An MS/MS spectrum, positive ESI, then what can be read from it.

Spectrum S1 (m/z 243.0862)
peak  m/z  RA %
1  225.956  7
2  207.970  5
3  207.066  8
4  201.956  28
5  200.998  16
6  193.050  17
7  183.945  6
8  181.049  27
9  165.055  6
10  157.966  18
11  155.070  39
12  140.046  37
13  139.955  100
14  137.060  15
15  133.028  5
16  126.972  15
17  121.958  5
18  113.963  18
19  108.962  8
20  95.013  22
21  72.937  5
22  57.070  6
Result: Ion formula probably C11H15O6+. Another ion of the same compound would help confirm this. Much of the strong signal is not assigned to this ion. RT 3.8 min.

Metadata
Listed for the study as a whole: Bacteria, Fungi
Mass spectrometer: Q Exactive Plus
Study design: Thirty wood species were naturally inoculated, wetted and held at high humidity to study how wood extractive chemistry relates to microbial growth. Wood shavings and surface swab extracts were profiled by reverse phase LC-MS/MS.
Sample: method: reverse phase LC-MS/MS, Q Exactive Plus; material: wood shavings extract; extract: 50% methanol soak
Title: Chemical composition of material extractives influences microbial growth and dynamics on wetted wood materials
